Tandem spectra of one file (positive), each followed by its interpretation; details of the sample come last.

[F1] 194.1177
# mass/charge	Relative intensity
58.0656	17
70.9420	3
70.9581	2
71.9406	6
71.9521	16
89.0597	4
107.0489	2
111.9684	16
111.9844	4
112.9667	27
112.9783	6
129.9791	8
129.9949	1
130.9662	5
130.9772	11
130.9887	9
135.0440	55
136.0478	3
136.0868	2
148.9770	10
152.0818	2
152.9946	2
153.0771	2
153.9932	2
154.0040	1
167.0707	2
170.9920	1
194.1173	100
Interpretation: Likely formula C11H16NO2 ([M]+, ion C11H16NO2+). RT 8.2 min.

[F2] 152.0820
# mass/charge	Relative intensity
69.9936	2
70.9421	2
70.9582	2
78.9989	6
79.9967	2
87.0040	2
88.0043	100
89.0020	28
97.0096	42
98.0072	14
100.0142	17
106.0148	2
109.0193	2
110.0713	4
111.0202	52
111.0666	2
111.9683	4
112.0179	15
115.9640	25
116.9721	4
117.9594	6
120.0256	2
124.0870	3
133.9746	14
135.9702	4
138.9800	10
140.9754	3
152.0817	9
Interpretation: Tentative composition C7H10N3O+. This spectrum alone may not be enough to confirm it. Much of the strong signal is not assigned to this ion. RT 8.2 min.

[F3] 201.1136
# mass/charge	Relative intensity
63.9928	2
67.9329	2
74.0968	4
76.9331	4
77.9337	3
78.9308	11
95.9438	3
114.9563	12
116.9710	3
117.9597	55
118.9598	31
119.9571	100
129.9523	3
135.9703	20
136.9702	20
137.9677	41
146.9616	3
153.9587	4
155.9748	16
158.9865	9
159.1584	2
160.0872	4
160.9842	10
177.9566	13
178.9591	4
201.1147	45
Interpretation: Likely inorganic or metal-containing ion. RT 8.2 min.

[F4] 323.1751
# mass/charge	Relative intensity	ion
225.0790	1
231.9013	5
235.0644	1
235.0867	7	C15H11N2O+ (loss of C5H12O)
236.8785	1
241.8852	2
251.0816	17	C15H11N2O2+ (loss of C5H12)
252.0892	100	C15H12N2O2+•
253.0948	14
258.8445	1
259.8962	7
265.0970	41	C16H13N2O2+ (loss of C4H10)
266.1002	19
276.8533	6
282.9117	1
305.1646	3
308.1516	13	C19H20N2O2+•
323.1744	72	C20H23N2O2+ (precursor)
Interpretation: Tentatively 1-(methylamino)-4-(pentylamino)anthracene-9,10-dione, CCCCCNc1ccc(NC)c2c1C(=O)c1ccccc1C2=O or a related isomer (C20H22N2O2, [M+H]+). Class: Anthracenes. RT 8.2 min.
Possible structures for C20H22N2O2 [M+H]+ (probability): 1-(methylamino)-4-(pentylamino)anthracene-9,10-dione, CCCCCNc1ccc(NC)c2c1C(=O)c1ccccc1C2=O, p=13%; something else, p=87%

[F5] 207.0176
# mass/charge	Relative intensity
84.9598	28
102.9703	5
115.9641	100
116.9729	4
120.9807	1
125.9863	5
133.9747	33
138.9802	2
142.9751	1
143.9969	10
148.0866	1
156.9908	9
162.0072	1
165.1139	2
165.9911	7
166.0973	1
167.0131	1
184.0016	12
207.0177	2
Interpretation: Likely inorganic or metal-containing ion. RT 8.2 min.

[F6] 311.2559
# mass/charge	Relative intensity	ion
57.0703	6	C4H9+
71.0861	4	C5H11+
73.0285	5	C3H5O2+
85.1013	5	C6H13+
97.1011	3	C7H13+
224.8994	4
239.1490	4
246.9430	3
311.2554	100	C17H36NaO3+ (precursor)
Interpretation: Tentatively 2-(2-tridecoxyethoxy)ethanol, CCCCCCCCCCCCCOCCOCCO or a related isomer (C17H36O3, [M+Na]+). A better scan would help confirm this. RT 8.2 min.
Possible structures for C17H36O3 [M+Na]+ (probability): 2-(2-tridecoxyethoxy)ethanol, CCCCCCCCCCCCCOCCOCCO, p=65%; something else, p=35%

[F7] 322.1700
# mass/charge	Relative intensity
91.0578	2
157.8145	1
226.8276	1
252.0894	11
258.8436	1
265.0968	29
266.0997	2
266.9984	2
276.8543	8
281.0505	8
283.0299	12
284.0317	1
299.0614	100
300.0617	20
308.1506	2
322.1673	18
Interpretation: Likely siloxane background ion. RT 8.2 min.

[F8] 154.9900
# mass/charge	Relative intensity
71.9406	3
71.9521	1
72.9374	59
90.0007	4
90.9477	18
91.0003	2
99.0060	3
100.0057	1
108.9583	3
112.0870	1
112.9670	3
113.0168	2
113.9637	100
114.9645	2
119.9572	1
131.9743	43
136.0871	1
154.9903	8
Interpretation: Likely inorganic or metal-containing ion. RT 8.2 min.

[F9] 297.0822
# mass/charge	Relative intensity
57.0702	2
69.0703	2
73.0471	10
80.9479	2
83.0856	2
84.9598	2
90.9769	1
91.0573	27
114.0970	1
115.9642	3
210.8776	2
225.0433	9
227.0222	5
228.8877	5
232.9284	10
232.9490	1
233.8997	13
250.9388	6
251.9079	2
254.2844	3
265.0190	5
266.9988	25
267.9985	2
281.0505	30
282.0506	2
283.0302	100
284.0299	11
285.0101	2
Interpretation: Likely metal adduct ion. RT 8.2 min.

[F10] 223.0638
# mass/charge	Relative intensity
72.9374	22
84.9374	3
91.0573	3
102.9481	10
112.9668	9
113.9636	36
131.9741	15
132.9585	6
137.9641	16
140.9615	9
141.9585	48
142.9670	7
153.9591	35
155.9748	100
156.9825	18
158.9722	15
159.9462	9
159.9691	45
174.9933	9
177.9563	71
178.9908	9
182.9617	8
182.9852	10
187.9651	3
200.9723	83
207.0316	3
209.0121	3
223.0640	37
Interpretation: Likely inorganic or metal-containing ion. RT 8.3 min.

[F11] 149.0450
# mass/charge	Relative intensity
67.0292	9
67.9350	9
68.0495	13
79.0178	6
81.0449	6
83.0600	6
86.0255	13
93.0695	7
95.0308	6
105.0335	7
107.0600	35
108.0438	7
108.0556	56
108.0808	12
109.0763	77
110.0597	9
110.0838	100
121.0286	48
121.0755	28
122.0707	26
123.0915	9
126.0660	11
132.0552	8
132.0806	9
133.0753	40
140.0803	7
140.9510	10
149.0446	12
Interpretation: No annotation. RT 8.3 min.

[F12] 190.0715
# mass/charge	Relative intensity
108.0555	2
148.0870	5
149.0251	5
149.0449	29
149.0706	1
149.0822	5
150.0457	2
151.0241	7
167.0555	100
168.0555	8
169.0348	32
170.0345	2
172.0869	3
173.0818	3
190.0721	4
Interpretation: Likely siloxane background ion. RT 8.3 min.

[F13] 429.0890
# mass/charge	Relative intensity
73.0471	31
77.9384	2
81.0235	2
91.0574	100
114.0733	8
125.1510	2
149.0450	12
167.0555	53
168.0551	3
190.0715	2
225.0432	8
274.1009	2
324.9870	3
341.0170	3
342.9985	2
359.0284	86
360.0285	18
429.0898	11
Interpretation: Likely siloxane background ion. RT 8.3 min.

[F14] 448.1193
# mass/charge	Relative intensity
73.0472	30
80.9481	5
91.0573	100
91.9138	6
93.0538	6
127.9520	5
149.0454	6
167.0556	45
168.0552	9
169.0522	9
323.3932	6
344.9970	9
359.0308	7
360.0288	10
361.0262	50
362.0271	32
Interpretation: Likely metal adduct ion. RT 8.3 min.

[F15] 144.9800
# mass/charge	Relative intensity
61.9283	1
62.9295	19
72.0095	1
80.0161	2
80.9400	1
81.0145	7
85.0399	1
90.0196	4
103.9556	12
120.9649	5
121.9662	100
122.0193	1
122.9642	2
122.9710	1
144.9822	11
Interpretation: Likely inorganic or metal-containing ion. A better scan would help confirm this. RT 8.3 min.

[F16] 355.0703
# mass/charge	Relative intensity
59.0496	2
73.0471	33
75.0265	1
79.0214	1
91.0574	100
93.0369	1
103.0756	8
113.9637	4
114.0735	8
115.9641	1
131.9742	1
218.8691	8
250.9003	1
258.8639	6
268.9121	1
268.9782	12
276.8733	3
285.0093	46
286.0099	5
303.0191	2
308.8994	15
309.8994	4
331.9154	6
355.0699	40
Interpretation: Likely siloxane background ion. A better scan would help confirm this. RT 8.3 min.

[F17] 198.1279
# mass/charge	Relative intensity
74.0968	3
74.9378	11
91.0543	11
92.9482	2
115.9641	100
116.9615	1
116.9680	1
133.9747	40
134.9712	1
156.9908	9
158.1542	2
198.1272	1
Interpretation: Composition C14H16N+; not identified further. Much of the strong signal is not assigned to this ion. RT 8.3 min.

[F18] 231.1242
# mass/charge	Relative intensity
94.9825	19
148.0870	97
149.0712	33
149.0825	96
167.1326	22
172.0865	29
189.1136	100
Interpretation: Losses from the precursor: C2H2O to 189.1136. Candidate ion formulas, none certain: C12H15N4O+ (score 0.88, explains 82%). If right, neutral C12H14N4O, [M+H]+. If C12H15N4O+: fragments: 189.1136 C10H13N4+, 172.0865 C10H10N3+, 149.0825 C7H9N4+, 149.0712 C8H9N2O+, 148.0870 C8H10N3+. RT 8.3 min.

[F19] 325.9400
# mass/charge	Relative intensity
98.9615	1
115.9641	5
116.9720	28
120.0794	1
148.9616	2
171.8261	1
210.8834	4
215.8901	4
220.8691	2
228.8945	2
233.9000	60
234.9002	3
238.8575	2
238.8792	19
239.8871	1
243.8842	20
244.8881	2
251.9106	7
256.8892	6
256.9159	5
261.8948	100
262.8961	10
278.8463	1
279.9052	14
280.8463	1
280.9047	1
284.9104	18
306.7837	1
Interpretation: Likely inorganic or metal-containing ion. RT 8.3 min.

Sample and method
Source given for the study: food fermentation metagenome
Mass spectrometer: Q Exactive
Preparation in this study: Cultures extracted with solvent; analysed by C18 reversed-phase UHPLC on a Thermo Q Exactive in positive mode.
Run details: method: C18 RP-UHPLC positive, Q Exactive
Project: cheese cultures - Jan 2018
